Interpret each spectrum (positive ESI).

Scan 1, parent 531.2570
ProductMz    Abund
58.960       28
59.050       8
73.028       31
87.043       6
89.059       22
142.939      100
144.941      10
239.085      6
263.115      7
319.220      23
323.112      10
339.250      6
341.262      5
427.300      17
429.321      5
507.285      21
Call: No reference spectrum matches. No confident formula. Small ions: 89.059 C4H9O2+, 73.028 C3H5O2+. Often a marker: 89.059 (polyethylene glycol unit); isomers are possible. Retention time: 627 s.

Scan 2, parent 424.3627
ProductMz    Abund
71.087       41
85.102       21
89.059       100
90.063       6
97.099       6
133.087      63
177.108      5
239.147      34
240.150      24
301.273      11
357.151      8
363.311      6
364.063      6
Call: Composition C22H50NO6+; not identified further. This scan alone may not settle the call. Retention time: 627 s.

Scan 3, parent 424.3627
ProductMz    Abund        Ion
55.054       30           C4H7+
57.070       100          C4H9+
69.070       48           C5H9+
71.086       60           C5H11+
72.088       11
73.029       18           C3H5O2+
73.065       19           C4H9O+
85.101       28           C6H13+
89.060       88
95.086       9            C7H11+
118.093      22
165.017      39
173.131      5
315.184      19
360.793      7
388.099      12
Call: [M+NH4]+ of C22H46O6; probably Laureth-5, CCCCCCCCCCCCOCCOCCOCCOCCOCCO or a near isomer. Likely class: Organooxygen compounds. Retention time: 627 s.
Chance of each structure for C22H46O6 [M+NH4]+: 27% Laureth-5, CCCCCCCCCCCCOCCOCCOCCOCCOCCO; 5% CCCCCCCCC(C)CCOCCOCCOCCOCCOCCO; 4% CCCCCCC(C)CCCCOCCOCCOCCOCCOCCO; 4% CCCCCC(C)CCCCCOCCOCCOCCOCCOCCO; 60% not listed

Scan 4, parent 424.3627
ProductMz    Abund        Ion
57.070       100          C4H9+
61.010       11
69.070       28           C5H9+
71.085       23           C5H11+
81.032       17
284.150      13
298.122      5
Call: [M+NH4]+ of C22H46O6; probably Laureth-5, CCCCCCCCCCCCOCCOCCOCCOCCOCCO or a near isomer. Retention time: 628 s.
Chance of each structure for C22H46O6 [M+NH4]+: 71% Laureth-5, CCCCCCCCCCCCOCCOCCOCCOCCOCCO; 29% not listed

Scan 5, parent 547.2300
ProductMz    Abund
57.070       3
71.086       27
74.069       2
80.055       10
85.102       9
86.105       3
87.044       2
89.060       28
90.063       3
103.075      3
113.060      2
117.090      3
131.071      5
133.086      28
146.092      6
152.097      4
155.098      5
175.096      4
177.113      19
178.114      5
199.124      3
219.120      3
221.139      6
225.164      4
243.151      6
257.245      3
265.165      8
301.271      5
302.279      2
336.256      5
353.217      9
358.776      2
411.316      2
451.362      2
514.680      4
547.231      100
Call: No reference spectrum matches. No confident formula. Small ions: 146.092 C5H12N3O2+, 133.086 C6H13O3+, 131.071 C6H11O3+, 113.060 C6H9O2+, 89.060 C4H9O2+, 87.044 C4H7O2+, 85.102 C6H13+, 71.086 C5H11+, 57.070 C4H9+. Often a marker: 133.086 (polyethylene glycol unit), 89.060 (polyethylene glycol unit); isomers are possible. Retention time: 628 s.

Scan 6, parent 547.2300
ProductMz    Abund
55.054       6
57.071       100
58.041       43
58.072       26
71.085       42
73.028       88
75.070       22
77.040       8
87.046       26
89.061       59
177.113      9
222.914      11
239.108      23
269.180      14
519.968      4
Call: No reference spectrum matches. No confident formula. Small ions: 73.028 C3H5O2+, 71.085 C5H11+, 57.071 C4H9+, 55.054 C4H7+. Retention time: 628 s.

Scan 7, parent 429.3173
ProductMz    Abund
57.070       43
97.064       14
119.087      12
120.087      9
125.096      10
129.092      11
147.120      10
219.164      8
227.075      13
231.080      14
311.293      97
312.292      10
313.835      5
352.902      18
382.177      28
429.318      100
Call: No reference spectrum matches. No confident formula. Small ions: 129.092 C7H13O2+, 57.070 C4H9+. Retention time: 628 s.

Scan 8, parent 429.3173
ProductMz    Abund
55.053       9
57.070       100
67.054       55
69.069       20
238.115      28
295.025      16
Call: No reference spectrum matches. Formula candidates: C31H41O+, score 0.32. Small ions: 69.069 C5H9+, 67.054 C5H7+, 57.070 C4H9+, 55.053 C4H7+. Retention time: 628 s.

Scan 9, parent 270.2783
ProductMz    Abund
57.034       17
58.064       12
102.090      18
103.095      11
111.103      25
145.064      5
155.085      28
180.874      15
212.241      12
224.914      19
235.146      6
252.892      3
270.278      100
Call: Composition C17H36NO+; not identified further. This scan alone may not settle the call. Retention time: 628 s.

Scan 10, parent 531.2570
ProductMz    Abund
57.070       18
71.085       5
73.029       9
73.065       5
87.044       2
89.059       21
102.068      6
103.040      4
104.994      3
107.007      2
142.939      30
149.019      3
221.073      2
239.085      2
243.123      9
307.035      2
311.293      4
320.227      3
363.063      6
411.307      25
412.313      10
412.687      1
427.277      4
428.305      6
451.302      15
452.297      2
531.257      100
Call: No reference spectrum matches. No confident formula. Losses from the precursor: SO3 to 451.302. Small ions: 89.059 C4H9O2+, 87.044 C4H7O2+, 73.029 C3H5O2+, 71.085 C5H11+, 57.070 C4H9+. Often a marker: 89.059 (polyethylene glycol unit); isomers are possible. Retention time: 629 s.

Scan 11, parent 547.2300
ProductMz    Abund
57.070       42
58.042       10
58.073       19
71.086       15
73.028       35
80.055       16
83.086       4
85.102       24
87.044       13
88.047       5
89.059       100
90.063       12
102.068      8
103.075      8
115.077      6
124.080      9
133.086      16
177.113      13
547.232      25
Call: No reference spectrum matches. Formula candidates: C30H36NaO8+, score 0.15. Small ions: 89.059 C4H9O2+, 87.044 C4H7O2+, 73.028 C3H5O2+, 71.086 C5H11+, 57.070 C4H9+. Often a marker: 89.059 (polyethylene glycol unit); isomers are possible. Retention time: 629 s.

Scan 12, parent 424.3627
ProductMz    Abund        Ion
55.054       23           C4H7+
57.070       72           C4H9+
71.086       88           C5H11+
72.089       33
83.085       20           C6H11+
85.102       18           C6H13+
87.043       23           C4H7O2+
89.060       100
159.118      20
204.064      10
234.079      11
241.833      8
293.153      13
313.148      13
386.202      7
Call: [M+NH4]+ of C22H46O6; probably Laureth-5, CCCCCCCCCCCCOCCOCCOCCOCCOCCO or a near isomer. Likely class: Organooxygen compounds. Retention time: 630 s.
Chance of each structure for C22H46O6 [M+NH4]+: 27% Laureth-5, CCCCCCCCCCCCOCCOCCOCCOCCOCCO; 5% CCCCCCCCC(C)CCOCCOCCOCCOCCOCCO; 4% CCCCCCC(C)CCCCOCCOCCOCCOCCOCCO; 4% CCCCCC(C)CCCCCOCCOCCOCCOCCOCCO; 60% not listed

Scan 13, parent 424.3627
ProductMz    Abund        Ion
57.070       100          C4H9+
61.030       32
71.085       68           C5H11+
72.088       4
85.102       17           C6H13+
123.114      15
272.113      11
Call: Tentatively Laureth-5, CCCCCCCCCCCCOCCOCCOCCOCCOCCO or a related isomer (C22H46O6, [M+NH4]+). Retention time: 630 s.
Chance of each structure for C22H46O6 [M+NH4]+: 59% Laureth-5, CCCCCCCCCCCCOCCOCCOCCOCCOCCO; 41% not listed

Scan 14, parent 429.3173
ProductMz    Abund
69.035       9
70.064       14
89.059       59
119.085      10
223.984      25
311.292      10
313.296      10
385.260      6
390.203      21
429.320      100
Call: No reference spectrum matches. No confident formula. Small ions: 119.085 C9H11+, 89.059 C4H9O2+, 70.064 C4H8N+. Often a marker: 89.059 (polyethylene glycol unit), 70.064 (proline immonium); isomers are possible. Retention time: 630 s.

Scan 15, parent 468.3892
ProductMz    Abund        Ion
57.070       36           C4H9+
58.076       8
59.050       23
71.085       43           C5H11+
85.100       29
89.061       84
90.067       5
111.115      6
117.090      14           C6H13O2+
133.086      100
153.089      5
155.130      19
170.200      11
177.113      26
178.115      5
222.140      5
239.149      27           C10H23O6+
257.248      17           C16H33O2+
283.176      54           C12H27O7+
284.178      22
299.312      8
319.022      7
339.165      5
408.349      8
451.362      19           C24H51O7+ loss of NH3
452.361      5
Call: Tentatively Hexaethylene glycol monododecyl ether, CCCCCCCCCCCCOCCOCCOCCOCCOCCOCCO or a related isomer (C24H50O7, [M+NH4]+). Likely class: Organooxygen compounds. Retention time: 630 s.
Chance of each structure for C24H50O7 [M+NH4]+: 53% Hexaethylene glycol monododecyl ether, CCCCCCCCCCCCOCCOCCOCCOCCOCCOCCO; 47% not listed

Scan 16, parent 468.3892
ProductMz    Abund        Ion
57.071       89           C4H9+
58.072       9
71.086       41           C5H11+
72.088       35
85.102       39           C6H13+
88.077       18
89.059       100
149.133      10           C11H17+
192.123      13           C8H18NO4+
242.249      10
249.055      5
349.189      5
Call: Tentatively Hexaethylene glycol monododecyl ether, CCCCCCCCCCCCOCCOCCOCCOCCOCCOCCO or a related isomer (C24H50O7, [M+NH4]+). Likely class: Organooxygen compounds. Retention time: 630 s.
Chance of each structure for C24H50O7 [M+NH4]+: 26% Hexaethylene glycol monododecyl ether, CCCCCCCCCCCCOCCOCCOCCOCCOCCOCCO; 74% not listed

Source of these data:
Source: Tolypocladium inflatum
Instrument: 6545 Q-TOF LC/MS
Study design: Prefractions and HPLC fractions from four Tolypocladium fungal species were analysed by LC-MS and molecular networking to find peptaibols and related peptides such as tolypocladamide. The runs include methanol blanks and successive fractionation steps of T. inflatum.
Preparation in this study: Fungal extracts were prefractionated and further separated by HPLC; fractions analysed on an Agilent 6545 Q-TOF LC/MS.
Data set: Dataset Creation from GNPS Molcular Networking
